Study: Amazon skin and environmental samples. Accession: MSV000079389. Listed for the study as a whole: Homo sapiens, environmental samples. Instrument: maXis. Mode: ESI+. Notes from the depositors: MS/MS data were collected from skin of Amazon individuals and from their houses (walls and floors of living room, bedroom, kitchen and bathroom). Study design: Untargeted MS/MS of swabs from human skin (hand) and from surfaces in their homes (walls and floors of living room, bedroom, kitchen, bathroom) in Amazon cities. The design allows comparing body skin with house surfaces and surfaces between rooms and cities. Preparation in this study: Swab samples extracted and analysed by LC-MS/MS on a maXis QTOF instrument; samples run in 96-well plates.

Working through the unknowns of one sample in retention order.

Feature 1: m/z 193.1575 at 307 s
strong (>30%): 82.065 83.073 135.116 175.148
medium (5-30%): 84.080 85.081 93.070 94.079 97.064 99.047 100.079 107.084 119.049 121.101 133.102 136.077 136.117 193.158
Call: Precursor loses H2O to 175.148. Low-mass fragments fit 133.102 C10H13+, 121.101 C9H13+, 93.070 C7H9+. No formula scored well. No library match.

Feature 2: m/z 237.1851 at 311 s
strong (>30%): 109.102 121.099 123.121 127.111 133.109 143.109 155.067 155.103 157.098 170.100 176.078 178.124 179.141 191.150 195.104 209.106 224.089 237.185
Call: Composition C15H25O2+; not identified further. Much of the strong signal is not assigned to this ion.

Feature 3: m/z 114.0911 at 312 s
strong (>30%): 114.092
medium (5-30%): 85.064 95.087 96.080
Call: Best ion formula, uncertain: C6H12NO+. A better scan would help confirm this.

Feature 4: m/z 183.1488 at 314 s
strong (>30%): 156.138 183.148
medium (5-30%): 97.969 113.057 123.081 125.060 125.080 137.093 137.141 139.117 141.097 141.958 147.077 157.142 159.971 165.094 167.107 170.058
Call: Best ion formula, uncertain: C10H19N2O+. A better scan would help confirm this.

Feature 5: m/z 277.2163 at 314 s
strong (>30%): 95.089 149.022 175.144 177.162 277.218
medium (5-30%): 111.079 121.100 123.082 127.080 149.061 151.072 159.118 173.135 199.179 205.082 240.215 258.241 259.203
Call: Best ion formula, uncertain: C18H29O2+. Much of the strong signal is not assigned to this ion.

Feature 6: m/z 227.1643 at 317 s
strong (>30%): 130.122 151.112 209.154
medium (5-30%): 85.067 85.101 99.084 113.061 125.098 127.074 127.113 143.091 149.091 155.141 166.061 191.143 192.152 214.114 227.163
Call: Composition C13H23O3+; not identified further.

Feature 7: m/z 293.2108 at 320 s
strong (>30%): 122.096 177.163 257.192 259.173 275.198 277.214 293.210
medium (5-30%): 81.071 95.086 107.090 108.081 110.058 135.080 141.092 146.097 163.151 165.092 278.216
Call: Best ion formula, uncertain: C18H29O3+. Much of the strong signal is not assigned to this ion.

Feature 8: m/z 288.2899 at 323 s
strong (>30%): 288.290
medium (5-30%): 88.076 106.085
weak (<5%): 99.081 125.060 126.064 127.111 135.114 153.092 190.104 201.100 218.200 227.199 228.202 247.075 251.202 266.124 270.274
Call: Composition C17H38NO2+; not identified further.

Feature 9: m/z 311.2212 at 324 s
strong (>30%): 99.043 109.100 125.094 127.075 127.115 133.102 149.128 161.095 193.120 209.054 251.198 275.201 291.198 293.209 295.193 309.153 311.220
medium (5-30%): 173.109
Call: Best ion formula, uncertain: C18H31O4+. A better scan would help confirm this.

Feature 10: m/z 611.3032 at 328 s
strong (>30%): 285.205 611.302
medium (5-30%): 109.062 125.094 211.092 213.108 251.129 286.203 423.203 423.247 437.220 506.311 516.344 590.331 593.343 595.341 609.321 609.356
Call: Best ion formula, uncertain: C29H48NaO12+. Another ion of the same compound would help confirm this.

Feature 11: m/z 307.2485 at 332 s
strong (>30%): 89.059 [C4H9O2+] 133.086 [C6H13O3+] 195.122 [C8H19O5+] 307.249 [precursor]
medium (5-30%): 107.071 [C4H11O3+] 113.133 [C8H17+] 151.095 157.157 177.112 [C8H17O4+] 201.185 [C12H25O2+] 209.048 291.195 305.290
weak (<5%): 90.062 175.112 193.121 290.211 291.249
Call: Tentatively CCCCCCCCOCCOCCOCCOCCO (C16H34O5, [M+H]+). Likely class: Organooxygen compounds. Estimated probability 0.55.
Chance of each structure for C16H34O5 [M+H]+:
- CCCCCCCCOCCOCCOCCOCCO, p=55%
- other, p=45%

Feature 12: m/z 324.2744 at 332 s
strong (>30%): 307.248 [C16H35O5+ (loss of NH3)]
medium (5-30%): 89.058 133.085 177.111 [C8H17O4+] 195.122 [C8H19O5+] 308.251
Call: Ion C16H38NO5+, likely [M+NH4]+ of C16H34O5; structure open. A better scan would help confirm this. Estimated probability 0.82.
Chance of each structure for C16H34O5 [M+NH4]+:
- CCCCCCCCOCCOCCOCCOCCO, p=40%
- other, p=60%

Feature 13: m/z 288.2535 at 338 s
strong (>30%): 106.086 [C4H12NO2+] 288.254 [precursor]
medium (5-30%): 88.075 149.097 [C10H13O+] 227.200 [C14H27O2+ (loss of C2H7NO)] 228.209 270.241 272.256 286.309
weak (<5%): 146.097 179.144 181.150 190.118 215.137 241.220 267.131 269.214 271.093
Call: Tentatively Lauryl diethanolamide, CCCCCCCCCCCC(=O)N(CCO)CCO or a related isomer (C16H33NO3, [M+H]+). Estimated probability 0.56.
Chance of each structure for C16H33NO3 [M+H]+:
- Lauryl diethanolamide, CCCCCCCCCCCC(=O)N(CCO)CCO, p=56%
- other, p=44%

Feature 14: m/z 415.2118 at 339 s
strong (>30%): 119.085 [C9H11+]
medium (5-30%): 120.065 135.078 [C7H12NaO+] 415.214
weak (<5%): 107.083 129.055 [C6H9O3+] 162.074 201.086
Call: Best ion formula, uncertain: C22H32NaO6+. Estimated probability 0.57.

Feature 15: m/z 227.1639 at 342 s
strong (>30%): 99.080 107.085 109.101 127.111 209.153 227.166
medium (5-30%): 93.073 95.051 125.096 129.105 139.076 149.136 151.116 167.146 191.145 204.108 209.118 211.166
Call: Composition C13H23O3+; not identified further.

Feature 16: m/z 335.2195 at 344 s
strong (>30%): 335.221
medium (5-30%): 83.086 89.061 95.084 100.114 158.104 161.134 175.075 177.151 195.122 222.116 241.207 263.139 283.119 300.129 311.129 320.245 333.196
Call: Best ion formula, uncertain: C18H32NaO4+. A better scan would help confirm this.

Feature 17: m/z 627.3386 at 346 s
strong (>30%): 227.127 [C12H19O4+] 313.182 [C20H25O3+] 439.233 [C23H35O8+] 609.326 [C32H49O11+ (loss of H2O)]
medium (5-30%): 143.104 157.090 165.086 171.105 181.124 209.117 [C12H17O3+] 213.113 [C11H17O4+] 228.130 383.206 [C20H31O7+] 397.218 401.217 [C20H33O8+] 453.246 [C24H37O8+] 593.366 625.322
Call: Best ion formula, uncertain: C32H51O12+. Estimated probability 0.57.

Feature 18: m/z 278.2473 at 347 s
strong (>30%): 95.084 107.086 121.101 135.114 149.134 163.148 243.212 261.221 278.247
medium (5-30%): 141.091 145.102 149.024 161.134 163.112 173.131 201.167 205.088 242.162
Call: Ion C18H32NO+, likely [M+H]+ of C18H31NO; structure open.

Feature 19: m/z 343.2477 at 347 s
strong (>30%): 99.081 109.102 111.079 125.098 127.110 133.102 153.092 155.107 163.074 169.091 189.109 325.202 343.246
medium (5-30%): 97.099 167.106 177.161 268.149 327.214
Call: Best ion formula, uncertain: C19H35O5+. A better scan would help confirm this.

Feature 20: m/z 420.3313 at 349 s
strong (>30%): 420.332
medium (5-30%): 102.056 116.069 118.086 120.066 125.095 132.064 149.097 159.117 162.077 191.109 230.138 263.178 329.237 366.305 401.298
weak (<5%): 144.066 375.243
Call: Low-mass fragments fit 159.117 C12H15+, 149.097 C10H13O+, 144.066 C6H10NO3+, 120.066 C4H10NO3+, 118.086 C5H12NO2+, 102.056 C4H8NO2+. No formula scored well. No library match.

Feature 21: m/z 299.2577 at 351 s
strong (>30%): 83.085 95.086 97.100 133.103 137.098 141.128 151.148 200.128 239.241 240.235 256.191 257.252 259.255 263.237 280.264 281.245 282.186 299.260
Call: Composition C18H35O3+; not identified further. Much of the strong signal is not assigned to this ion.

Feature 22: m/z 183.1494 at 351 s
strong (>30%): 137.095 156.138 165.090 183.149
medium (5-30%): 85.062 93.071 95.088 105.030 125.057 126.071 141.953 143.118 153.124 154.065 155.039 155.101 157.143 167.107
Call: Ion C10H19N2O+, likely [M+H]+ of C10H18N2O; structure open. Much of the strong signal is not assigned to this ion.

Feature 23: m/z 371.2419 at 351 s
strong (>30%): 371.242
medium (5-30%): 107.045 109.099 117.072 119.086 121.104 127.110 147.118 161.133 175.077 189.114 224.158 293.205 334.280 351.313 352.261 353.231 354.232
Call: Best ion formula, uncertain: C20H35O6+. A better scan would help confirm this. Much of the strong signal is not assigned to this ion.

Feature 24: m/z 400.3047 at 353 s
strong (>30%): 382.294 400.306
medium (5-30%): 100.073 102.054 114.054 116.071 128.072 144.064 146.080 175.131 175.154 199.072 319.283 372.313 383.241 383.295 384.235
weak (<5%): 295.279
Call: Best ion formula, uncertain: C22H42NO5+. A better scan would help confirm this.

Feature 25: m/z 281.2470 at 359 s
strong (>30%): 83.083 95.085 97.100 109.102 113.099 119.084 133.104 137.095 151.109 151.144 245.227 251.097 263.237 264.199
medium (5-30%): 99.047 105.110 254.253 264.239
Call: Composition C18H33O2+; not identified further.
